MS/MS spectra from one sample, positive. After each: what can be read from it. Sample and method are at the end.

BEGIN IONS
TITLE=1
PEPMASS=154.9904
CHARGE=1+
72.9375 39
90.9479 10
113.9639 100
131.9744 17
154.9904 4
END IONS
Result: Likely inorganic or metal-containing ion. It comes off at 499 s.

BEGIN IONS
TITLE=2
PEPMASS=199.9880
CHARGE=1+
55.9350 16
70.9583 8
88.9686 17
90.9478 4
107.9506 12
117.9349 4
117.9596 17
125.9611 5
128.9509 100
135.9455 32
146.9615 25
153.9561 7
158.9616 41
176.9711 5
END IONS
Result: Likely inorganic or metal-containing ion. It comes off at 501 s.

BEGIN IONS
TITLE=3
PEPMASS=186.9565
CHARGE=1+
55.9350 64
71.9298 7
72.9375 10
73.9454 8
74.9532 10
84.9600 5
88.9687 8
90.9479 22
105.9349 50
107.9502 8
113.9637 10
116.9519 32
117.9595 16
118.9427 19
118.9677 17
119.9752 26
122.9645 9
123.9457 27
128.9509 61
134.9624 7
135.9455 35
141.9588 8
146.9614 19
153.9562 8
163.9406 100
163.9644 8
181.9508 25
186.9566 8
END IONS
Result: Likely inorganic or metal-containing ion. It comes off at 499 s.

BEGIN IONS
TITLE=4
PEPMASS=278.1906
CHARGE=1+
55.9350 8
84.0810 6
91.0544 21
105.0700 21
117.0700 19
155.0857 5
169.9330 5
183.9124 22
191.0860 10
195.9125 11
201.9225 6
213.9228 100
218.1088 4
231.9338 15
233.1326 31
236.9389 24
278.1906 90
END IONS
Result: The ion is C20H24N+. It comes off at 497 s.

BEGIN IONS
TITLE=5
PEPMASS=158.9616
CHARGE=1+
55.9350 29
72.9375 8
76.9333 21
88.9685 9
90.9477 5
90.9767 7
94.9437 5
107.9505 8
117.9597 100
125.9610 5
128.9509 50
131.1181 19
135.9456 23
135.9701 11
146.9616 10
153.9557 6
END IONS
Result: Likely inorganic or metal-containing ion. It comes off at 498 s.

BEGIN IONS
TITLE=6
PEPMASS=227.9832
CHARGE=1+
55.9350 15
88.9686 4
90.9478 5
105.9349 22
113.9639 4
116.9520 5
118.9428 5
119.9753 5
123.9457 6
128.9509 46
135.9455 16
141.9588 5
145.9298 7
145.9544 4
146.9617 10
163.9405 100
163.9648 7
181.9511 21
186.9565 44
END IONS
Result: Likely inorganic or metal-containing ion. It comes off at 499 s.

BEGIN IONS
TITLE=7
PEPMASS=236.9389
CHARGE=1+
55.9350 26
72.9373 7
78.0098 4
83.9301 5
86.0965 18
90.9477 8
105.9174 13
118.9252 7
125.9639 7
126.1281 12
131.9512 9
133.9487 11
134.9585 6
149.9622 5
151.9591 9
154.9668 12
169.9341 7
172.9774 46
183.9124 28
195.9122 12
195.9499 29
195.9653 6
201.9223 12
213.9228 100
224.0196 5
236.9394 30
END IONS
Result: Likely inorganic or metal-containing ion. It comes off at 497 s.

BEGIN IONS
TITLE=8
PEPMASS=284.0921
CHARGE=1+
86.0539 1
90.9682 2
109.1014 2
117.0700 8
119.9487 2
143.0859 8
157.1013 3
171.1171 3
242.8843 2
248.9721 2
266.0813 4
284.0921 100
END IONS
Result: Best ion formula, uncertain: C16H14NO4+. It comes off at 502 s.
Peaks:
- 117.0700 = C9H9+ (loss of C7H5NO4)
- 143.0859 = C11H11+ (loss of C5H3NO4)
- 266.0813 = C16H12NO3+ (loss of H2O)
- 284.0921 = C16H14NO4+ (precursor)
Candidates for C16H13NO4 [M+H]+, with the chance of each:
- Virstatin, O=C(O)CCCN1C(=O)c2cccc3cccc(c23)C1=O, p=0.11
- not listed, p=0.89

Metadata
MS platform: Q Exactive
Preparation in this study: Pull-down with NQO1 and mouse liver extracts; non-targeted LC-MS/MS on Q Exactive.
Run type: pooled QC
Study: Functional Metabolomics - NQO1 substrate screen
